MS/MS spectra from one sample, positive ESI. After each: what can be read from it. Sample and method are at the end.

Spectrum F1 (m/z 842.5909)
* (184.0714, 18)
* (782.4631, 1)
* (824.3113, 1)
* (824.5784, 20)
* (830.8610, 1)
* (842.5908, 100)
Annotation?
A weak lead: PC O-38:5;O3, C46H84NO10P, [M+H]+. Confidence 0.56. It comes off at 4.6 min.
Peaks: 824.5784 C46H83NO9P+ (H2O lost) | 842.5908 C46H85NO10P+ precursor

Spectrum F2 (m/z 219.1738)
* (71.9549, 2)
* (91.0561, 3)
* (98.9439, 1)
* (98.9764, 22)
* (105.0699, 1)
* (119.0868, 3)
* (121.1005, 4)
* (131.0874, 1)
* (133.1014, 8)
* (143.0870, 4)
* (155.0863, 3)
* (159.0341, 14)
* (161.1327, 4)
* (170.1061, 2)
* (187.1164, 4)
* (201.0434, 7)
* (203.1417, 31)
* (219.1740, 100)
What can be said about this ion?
The ion is C15H23O+. A better scan would help confirm this. It comes off at 4.2 min.

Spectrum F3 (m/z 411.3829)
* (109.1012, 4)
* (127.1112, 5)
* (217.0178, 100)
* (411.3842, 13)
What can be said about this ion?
Best ion formula, uncertain: C26H51O3+. Much of the strong signal is not assigned to this ion. It comes off at 4.6 min.

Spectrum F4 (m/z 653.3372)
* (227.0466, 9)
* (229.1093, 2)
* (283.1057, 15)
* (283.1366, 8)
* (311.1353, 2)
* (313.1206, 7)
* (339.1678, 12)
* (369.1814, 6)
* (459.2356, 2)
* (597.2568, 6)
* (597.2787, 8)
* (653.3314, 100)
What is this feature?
Best ion formula, uncertain: C33H50N4NaO6S+. A better scan would help confirm this. Confidence 0.61. It comes off at 4.4 min.
Ranked candidates for C33H50N4O6S [M+Na]+: Remikiren, CC(C)(C)S(=O)(=O)CC(Cc1ccccc1)C(=O)NC(Cc1cnc[nH]1)C(=O)NC(CC1CCCCC1)C(O)C(O)C1CC1 (27%) | other (73%)

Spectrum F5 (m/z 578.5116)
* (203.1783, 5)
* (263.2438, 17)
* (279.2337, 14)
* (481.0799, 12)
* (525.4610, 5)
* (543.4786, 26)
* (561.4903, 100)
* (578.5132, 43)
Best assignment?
Likely formula C36H64O4 ([M+NH4]+, ion C36H68NO4+). Likely class: Fatty Acyls. Confidence 0.85. It comes off at 4.7 min.
Peaks: 279.2337 C18H31O2+ | 543.4786 C36H63O3+ (H2O + NH3 lost) | 561.4903 C36H65O4+ (NH3 lost) | 578.5132 C36H68NO4+ precursor
Ranked candidates for C36H64O4 [M+NH4]+: CCCCCCC1C=CC(CCCCCCCC(=O)O)C(C=CCCCCCCCC(=O)O)C1CCCCCC (30%) | CCCCCC=CCC1C(CCCCCC)C=CC(CCCCCCCC(=O)O)C1CCCCCCCC(=O)O (13%) | CCCCCC1C=CC(CCCCCCCCC(=O)O)C(C=CCCCCCCCCC(=O)O)C1CCCCC (9%) | other (48%)

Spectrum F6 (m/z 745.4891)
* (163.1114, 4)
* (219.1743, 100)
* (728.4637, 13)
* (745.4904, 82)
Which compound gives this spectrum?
Tentatively CC(C)(C)c1cc(Cn2c(=O)n(Cc3cc(C(C)(C)C)c(O)c(C(C)(C)C)c3)c(=O)n(Cc3cc(C(C)(C)C)c(O)c(C(C)(C)C)c3)c2=O)ccc1O (C44H61N3O6, [M+NH4]+). Likely class: Benzene and substituted derivatives. Confidence 0.67. It comes off at 4.2 min.
Peaks: 163.1114 C11H15O+ | 219.1743 C15H23O+ | 728.4637 C44H62N3O6+ (NH3 lost) | 745.4904 C44H65N4O6+ precursor
Ranked candidates for C44H61N3O6 [M+NH4]+: CC(C)(C)c1cc(Cn2c(=O)n(Cc3cc(C(C)(C)C)c(O)c(C(C)(C)C)c3)c(=O)n(Cc3cc(C(C)(C)C)c(O)c(C(C)(C)C)c3)c2=O)ccc1O (67%) | other (33%)

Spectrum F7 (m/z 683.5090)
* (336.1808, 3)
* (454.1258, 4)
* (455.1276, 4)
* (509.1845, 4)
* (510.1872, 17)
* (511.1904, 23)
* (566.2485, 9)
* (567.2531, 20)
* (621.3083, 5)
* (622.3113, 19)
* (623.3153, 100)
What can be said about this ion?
Best ion formula, uncertain: C36H73N2NaO6P+. Much of the strong signal is not assigned to this ion. It comes off at 4.7 min.

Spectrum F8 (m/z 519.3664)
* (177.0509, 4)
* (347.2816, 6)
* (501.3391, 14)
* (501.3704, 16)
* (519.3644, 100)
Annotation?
Best ion formula, uncertain: C29H52NaO6+. A better scan would help confirm this. It comes off at 4.3 min.

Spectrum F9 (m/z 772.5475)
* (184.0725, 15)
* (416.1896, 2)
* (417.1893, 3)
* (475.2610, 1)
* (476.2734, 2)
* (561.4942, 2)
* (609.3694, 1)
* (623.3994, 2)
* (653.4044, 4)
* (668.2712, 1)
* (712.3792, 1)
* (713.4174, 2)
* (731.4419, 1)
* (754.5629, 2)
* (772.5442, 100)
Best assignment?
Best ion formula, uncertain: C42H79NO9P+. A better scan would help confirm this. It comes off at 4.5 min.

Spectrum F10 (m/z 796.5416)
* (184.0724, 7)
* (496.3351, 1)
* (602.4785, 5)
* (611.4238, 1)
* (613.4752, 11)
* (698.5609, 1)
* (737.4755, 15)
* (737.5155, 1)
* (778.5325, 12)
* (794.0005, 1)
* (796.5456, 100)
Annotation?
Best ion formula, uncertain: C44H79NO9P+. Confidence 0.58. It comes off at 4.3 min.
Peaks: 184.0724 C9H12O4+• | 602.4785 C37H64NO5+ | 613.4752 C39H66O3P+ | 737.4755 C41H70O9P+ (C3H9N lost) | 796.5456 C44H79NO9P+ precursor

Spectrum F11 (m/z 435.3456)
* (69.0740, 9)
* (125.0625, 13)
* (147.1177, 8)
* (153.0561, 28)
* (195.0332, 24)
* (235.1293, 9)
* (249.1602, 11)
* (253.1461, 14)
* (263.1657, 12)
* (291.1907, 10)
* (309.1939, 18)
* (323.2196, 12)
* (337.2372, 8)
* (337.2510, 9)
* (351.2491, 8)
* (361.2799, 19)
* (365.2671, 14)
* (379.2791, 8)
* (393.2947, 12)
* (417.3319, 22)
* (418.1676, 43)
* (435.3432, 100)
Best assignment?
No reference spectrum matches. No formula scored well. Low-mass fragments fit 147.1177 C11H15+. It comes off at 4.5 min.

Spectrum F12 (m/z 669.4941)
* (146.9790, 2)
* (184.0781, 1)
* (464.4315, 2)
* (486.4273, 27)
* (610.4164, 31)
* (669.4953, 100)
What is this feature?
Best ion formula, uncertain: C35H71N2NaO6P+. A better scan would help confirm this. It comes off at 4.3 min.

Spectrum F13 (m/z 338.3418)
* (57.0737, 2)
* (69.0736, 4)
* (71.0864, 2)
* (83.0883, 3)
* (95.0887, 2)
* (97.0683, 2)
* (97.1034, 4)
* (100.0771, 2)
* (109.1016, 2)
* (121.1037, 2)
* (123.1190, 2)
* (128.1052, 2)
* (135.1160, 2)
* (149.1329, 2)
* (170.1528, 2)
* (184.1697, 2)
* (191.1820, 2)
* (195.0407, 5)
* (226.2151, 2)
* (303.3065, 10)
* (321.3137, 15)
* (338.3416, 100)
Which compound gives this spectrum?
A weak lead: FA 22:1 amide, C22H43NO, [M+H]+. A better scan would help confirm this. Confidence 0.65. It comes off at 4.4 min.
Peaks: 71.0864 C5H11+ | 109.1016 C8H13+ | 135.1160 C10H15+ | 149.1329 C11H17+ | 184.1697 C11H22NO+ | 303.3065 C22H39+ (H2O + NH3 lost) | 321.3137 C22H41O+ (NH3 lost) | 338.3416 C22H44NO+ precursor

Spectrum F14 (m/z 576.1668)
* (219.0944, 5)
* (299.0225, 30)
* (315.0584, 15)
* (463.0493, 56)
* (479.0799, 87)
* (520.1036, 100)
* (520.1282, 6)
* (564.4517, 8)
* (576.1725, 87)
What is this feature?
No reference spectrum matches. Candidate ion formulas, none certain: C22H30N3O15+ (score 0.09, explains 88%). Mass differences fit C4H8 to 520.1036. It comes off at 4.6 min.

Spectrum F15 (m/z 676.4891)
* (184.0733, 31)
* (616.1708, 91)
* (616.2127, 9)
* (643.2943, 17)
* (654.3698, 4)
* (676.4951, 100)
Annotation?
Best ion formula, uncertain: C36H71NO8P+. A better scan would help confirm this. It comes off at 4.7 min.

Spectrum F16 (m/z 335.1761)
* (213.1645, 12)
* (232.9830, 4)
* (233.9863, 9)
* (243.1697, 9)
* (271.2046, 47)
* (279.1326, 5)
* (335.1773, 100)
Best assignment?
Best ion formula, uncertain: C19H28O3P+. May be an in-source fragment. It comes off at 4.6 min.

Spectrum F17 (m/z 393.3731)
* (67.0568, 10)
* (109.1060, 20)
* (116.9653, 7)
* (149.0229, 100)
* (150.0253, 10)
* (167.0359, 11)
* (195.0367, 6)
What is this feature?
Best ion formula, uncertain: C26H49O2+. A better scan would help confirm this. Much of the strong signal is not assigned to this ion. It comes off at 4.6 min.

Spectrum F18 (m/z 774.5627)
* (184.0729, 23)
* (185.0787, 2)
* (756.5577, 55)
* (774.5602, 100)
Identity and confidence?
Probably PC 34:2;O, C42H80NO9P, as [M+H]+. Confidence 0.75. It comes off at 4.4 min.
Peaks: 184.0729 C5H15NO4P+ | 756.5577 C42H79NO8P+ (H2O lost) | 774.5602 C42H81NO9P+ precursor

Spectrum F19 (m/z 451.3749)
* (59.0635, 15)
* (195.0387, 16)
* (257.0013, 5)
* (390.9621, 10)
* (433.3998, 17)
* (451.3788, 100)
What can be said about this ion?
Best ion formula, uncertain: C26H52NaO4+. Another ion of the same compound would help confirm this. It comes off at 4.6 min.

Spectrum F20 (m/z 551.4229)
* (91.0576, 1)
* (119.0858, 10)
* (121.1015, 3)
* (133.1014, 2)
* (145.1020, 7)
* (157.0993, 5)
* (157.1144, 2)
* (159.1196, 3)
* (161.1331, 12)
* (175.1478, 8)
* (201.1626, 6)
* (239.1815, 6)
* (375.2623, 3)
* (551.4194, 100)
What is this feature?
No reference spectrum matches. No formula scored well. Low-mass fragments fit 161.1331 C12H17+, 145.1020 C11H13+, 133.1014 C10H13+, 121.1015 C9H13+, 119.0858 C9H11+. It comes off at 4.6 min.

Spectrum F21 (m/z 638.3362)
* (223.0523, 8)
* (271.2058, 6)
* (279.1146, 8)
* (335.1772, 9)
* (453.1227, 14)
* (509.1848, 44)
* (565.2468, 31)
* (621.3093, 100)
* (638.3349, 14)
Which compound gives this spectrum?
Best ion formula, uncertain: C33H54NO7P2+. Confidence 0.59. It comes off at 4.7 min.
Peaks: 223.0523 C11H12O3P+ | 271.2058 C19H27O+ | 279.1146 C15H20O3P+ | 335.1772 C19H28O3P+ | 453.1227 C21H27O7P2+ | 509.1848 C25H35O7P2+ | 565.2468 C29H43O7P2+ (C4H11N lost) | 621.3093 C33H51O7P2+ (NH3 lost) | 638.3349 C33H54NO7P2+ precursor
Ranked candidates for C33H50O7P2 [M+NH4]+: CC(C)(C)c1ccc(OP2OCC3(CO2)COP(=O)(Oc2ccc(C(C)(C)C)cc2C(C)(C)C)OC3)c(C(C)(C)C)c1 (39%) | other (61%)

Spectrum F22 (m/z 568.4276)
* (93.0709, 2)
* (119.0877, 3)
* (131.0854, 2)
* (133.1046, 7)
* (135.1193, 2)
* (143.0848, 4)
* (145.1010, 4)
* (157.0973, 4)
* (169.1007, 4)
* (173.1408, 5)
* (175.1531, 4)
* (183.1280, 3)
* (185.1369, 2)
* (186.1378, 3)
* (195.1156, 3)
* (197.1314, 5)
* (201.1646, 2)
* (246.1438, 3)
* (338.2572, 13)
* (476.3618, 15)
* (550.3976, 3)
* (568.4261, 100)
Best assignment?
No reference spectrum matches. No formula scored well. Low-mass fragments fit 169.1007 C13H13+, 145.1010 C11H13+, 143.0848 C11H11+, 131.0854 C10H11+, 93.0709 C7H9+. It comes off at 4.7 min.

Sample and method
Source: Homo sapiens
Sample metadata: method: QTOF positive mode; material: plasma
Data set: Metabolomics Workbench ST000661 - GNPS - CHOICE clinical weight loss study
